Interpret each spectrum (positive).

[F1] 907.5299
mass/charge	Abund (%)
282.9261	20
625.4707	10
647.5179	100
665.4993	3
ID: Likely formula C47H81O13P ([M+Na]+, ion C47H81NaO13P+). Likely class: Glycerophospholipids. This scan alone may not settle the call. Estimated probability 0.91. It comes off at 922 s.
Fragment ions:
625.4707 = C38H67NaO3P+

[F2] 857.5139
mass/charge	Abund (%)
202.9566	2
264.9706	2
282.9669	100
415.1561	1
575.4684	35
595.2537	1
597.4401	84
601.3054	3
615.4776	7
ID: Best ion formula, uncertain: C43H79NaO13P+. This scan alone may not settle the call. Estimated probability 0.73. It comes off at 918 s.
Fragment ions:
615.4776 = C42H63O3+
597.4401 = C36H63NaO3P+
575.4684 = C36H63O5+

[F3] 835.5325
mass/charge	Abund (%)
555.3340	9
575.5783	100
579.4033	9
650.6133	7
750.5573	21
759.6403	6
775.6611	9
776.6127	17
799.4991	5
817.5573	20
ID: Best ion formula, uncertain: C48H76NaO10+. This scan alone may not settle the call. Some main peaks are unassigned, so the spectrum may be mixed. It comes off at 919 s.

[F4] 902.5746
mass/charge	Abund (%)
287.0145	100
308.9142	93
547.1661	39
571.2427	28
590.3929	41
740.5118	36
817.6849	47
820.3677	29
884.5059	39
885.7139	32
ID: Best ion formula, uncertain: C47H85NO13P+. Another ion of the same compound would help confirm this. It comes off at 926 s.

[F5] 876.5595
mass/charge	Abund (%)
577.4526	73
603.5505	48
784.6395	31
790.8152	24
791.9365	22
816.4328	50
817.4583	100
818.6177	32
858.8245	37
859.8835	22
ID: Best ion formula, uncertain: C45H83NO13P+. This scan alone may not settle the call. Some main peaks are unassigned, so the spectrum may be mixed. It comes off at 905 s.

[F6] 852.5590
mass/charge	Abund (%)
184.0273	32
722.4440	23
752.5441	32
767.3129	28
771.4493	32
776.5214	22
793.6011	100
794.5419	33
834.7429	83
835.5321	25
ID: Best ion formula, uncertain: C43H83NO13P+. Another ion of the same compound would help confirm this. Some main peaks are unassigned, so the spectrum may be mixed. It comes off at 918 s.

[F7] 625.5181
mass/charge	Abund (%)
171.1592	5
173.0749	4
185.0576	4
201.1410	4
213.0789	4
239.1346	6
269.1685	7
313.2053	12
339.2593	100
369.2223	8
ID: Composition C41H69O4+; not identified further. This scan alone may not settle the call. Some main peaks are unassigned, so the spectrum may be mixed. It comes off at 912 s.

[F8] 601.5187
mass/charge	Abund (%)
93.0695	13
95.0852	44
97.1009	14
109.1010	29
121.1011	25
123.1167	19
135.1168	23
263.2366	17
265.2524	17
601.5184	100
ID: Likely formula C39H70O5 ([M+H-H2O]+, ion C39H69O4+). Estimated probability 0.84. It comes off at 929 s.
Fragment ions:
601.5184 = precursor
265.2524 = C18H33O+
263.2366 = C18H31O+
135.1168 = C10H15+
123.1167 = C9H15+
121.1011 = C9H13+
109.1010 = C8H13+
97.1009 = C7H13+
95.0852 = C7H11+
93.0695 = C7H9+

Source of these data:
Source: Homo sapiens
Mass spectrometer: LTQ Velos ETD
Method: LC-MS/MS lipidomics, positive mode
Clinical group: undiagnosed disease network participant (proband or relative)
Material: blood plasma
Title: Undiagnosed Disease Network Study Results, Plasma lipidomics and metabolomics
